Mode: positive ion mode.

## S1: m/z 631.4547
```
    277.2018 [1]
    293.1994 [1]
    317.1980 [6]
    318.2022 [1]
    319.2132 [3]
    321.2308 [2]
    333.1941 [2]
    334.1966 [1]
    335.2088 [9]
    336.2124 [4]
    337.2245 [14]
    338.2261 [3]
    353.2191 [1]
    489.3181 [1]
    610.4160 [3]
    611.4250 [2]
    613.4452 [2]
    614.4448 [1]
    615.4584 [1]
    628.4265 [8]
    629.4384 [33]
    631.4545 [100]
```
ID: Best ion formula, uncertain: C36H64NaO7+. Retention 383 s.

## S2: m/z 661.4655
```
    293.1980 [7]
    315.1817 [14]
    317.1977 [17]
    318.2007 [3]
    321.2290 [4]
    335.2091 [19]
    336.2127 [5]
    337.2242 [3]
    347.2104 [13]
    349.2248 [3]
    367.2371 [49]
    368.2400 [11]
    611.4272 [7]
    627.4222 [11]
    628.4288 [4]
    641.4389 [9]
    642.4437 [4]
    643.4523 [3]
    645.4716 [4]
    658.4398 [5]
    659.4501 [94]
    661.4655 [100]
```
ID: Tentative formulas, best first: C34H65N2O10+ (score 0.17, explains 100%). Retention 380 s.

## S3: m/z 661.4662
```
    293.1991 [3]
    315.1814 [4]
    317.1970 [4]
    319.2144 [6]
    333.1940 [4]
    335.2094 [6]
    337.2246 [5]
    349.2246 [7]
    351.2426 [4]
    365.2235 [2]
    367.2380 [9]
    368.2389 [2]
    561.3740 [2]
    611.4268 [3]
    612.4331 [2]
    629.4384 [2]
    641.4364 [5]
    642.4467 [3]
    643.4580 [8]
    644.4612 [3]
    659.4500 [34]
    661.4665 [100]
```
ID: Not annotated. Retention 376 s.

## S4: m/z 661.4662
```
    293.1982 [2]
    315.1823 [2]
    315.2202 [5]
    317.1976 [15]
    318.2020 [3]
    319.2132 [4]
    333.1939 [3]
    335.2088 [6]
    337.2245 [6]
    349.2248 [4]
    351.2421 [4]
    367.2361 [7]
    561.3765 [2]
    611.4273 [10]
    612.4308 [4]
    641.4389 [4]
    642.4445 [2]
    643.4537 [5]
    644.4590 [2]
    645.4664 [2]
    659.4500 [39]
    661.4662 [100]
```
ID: Neutral losses: H2O to 643.4537. Retention 378 s.

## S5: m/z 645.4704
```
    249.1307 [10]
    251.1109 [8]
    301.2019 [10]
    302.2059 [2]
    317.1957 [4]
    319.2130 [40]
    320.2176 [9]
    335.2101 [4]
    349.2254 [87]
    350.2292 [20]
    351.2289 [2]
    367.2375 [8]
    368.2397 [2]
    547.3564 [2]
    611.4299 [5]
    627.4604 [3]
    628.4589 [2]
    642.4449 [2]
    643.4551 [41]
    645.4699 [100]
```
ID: Best ion formula, uncertain: C37H66NaO7+. A better scan would help confirm this. Retention 388 s.

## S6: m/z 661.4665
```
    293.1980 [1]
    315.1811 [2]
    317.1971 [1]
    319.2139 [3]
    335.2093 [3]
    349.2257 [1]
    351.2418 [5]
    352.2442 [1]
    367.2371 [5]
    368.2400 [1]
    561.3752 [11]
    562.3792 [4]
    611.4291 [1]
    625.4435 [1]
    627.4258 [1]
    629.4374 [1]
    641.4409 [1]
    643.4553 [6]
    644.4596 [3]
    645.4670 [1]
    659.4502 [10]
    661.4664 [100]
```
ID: Neutral losses: H2O to 643.4553. Retention 374 s.

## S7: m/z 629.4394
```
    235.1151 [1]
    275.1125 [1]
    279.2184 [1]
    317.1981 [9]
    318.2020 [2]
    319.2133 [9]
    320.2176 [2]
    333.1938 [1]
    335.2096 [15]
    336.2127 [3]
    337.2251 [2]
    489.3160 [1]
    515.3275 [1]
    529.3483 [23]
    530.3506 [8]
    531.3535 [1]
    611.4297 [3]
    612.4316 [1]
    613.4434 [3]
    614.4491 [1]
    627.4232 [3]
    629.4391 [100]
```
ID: Neutral losses: H2O to 611.4297. Retention 375 s.

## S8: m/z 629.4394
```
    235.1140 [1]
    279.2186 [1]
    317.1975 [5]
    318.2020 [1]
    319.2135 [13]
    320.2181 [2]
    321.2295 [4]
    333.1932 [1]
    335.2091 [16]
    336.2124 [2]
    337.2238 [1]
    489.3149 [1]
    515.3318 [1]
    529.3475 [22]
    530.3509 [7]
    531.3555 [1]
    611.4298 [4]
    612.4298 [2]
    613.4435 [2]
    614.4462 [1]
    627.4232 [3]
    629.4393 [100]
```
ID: Neutral losses: H2O to 611.4298. Tentative formulas, best first: C33H61N2O9+ (score 0.78, explains 86%). If right, neutral C33H60N2O9, [M+H]+. Under C33H61N2O9+: main product ions: 611.4298 C33H59N2O8+, 529.3475 C27H49N2O8+, 515.3318 C26H47N2O8+, 337.2238 C16H33O7+, 317.1975 C16H29O6+. Retention 374 s.

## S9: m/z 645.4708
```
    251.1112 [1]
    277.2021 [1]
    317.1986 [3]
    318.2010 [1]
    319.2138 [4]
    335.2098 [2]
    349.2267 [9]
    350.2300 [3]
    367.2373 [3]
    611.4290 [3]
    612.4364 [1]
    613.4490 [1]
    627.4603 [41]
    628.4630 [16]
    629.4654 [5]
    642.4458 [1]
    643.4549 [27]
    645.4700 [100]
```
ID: C37H66NaO7+; most likely C37H66O7 as [M+Na]+. No structure assigned. Retention 391 s.

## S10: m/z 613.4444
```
    317.1983 [2]
    319.2135 [3]
    335.2064 [1]
    595.4333 [40] "C36H60NaO5+"
    596.4355 [15]
    597.4426 [4]
    610.4148 [1]
    611.4337 [1]
    613.4440 [100] "precursor"
```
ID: C36H62NaO6+; most likely C36H62O6 as [M+Na]+. No structure assigned. Retention 389 s.
Candidates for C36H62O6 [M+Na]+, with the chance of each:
- CCCCCC1C=CC2C(C=CC(CCCCCCCC(=O)OO)C2CCCCCCCC(=O)OO)C1CCCCC (18%)
- CCCCCCC1CCCC(C2CCC(C3CCC(C(O)CCCCCCCCCCCC4=CC(C)OC4=O)O3)O2)O1 (3%)
- CCCCCC1OC1CC=CCCCCCCC(C(=O)O)C(CCCCCCC=CCC1OC1CCCCC)C(=O)O (3%)
- other (76%)

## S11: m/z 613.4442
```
    317.1978 [10]
    318.2018 [2]
    319.2122 [2] "C16H31O6+"
    335.2103 [2]
    595.4330 [41] "C38H59O5+"
    596.4368 [17]
    597.4402 [4]
    611.4285 [3]
    613.4435 [100] "precursor"
```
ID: Best ion formula, uncertain: C38H61O6+. A better scan would help confirm this. Retention 392 s.

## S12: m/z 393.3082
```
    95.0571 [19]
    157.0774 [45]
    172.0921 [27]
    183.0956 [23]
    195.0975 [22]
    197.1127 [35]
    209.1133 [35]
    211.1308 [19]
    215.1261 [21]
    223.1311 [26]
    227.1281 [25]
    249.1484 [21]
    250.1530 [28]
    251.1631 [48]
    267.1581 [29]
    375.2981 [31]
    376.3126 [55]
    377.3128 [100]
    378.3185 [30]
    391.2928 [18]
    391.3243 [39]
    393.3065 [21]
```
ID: Neutral losses: H2O to 375.2981. Retention 373 s.

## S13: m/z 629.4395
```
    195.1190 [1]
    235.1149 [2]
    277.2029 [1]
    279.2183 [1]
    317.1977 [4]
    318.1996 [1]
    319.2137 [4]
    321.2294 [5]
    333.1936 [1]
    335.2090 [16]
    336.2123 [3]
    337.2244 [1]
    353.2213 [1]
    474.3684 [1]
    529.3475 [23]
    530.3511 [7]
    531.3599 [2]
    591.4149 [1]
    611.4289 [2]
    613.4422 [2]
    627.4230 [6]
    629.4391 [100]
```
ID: Not annotated. Retention 372 s.

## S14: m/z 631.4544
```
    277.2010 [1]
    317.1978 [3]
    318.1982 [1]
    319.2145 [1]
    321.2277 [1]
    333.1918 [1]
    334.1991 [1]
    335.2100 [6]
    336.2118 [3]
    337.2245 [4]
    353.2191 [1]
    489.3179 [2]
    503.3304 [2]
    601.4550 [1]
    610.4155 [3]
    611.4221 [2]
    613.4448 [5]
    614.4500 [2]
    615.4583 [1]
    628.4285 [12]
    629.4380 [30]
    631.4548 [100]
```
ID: Best ion formula, uncertain: C36H64NaO7+. Retention 382 s.

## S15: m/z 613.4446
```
    317.1973 [3] "C16H29O6+"
    319.2135 [2]
    595.4328 [53] "C36H60NaO5+"
    596.4360 [21]
    597.4403 [4]
    611.4269 [2]
    613.4435 [100] "precursor"
```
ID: C36H62NaO6+; most likely C36H62O6 as [M+Na]+. No structure assigned. Retention 390 s.
Candidates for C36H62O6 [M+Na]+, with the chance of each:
- CCCCCC1C=CC2C(C=CC(CCCCCCCC(=O)OO)C2CCCCCCCC(=O)OO)C1CCCCC (18%)
- CCCCCCC1CCCC(C2CCC(C3CCC(C(O)CCCCCCCCCCCC4=CC(C)OC4=O)O3)O2)O1 (3%)
- CCCCCC1OC1CC=CCCCCCCC(C(=O)O)C(CCCCCCC=CCC1OC1CCCCC)C(=O)O (3%)
- other (76%)

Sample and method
Organism or sample type: Alboleptonia adnatifolia
Mass spectrometer: impact HD
Setting: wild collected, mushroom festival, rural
Extract: methanol
Material: mushroom fruiting body tissue
Data set: Mount Pisgah Mushrooms 2019 Samples
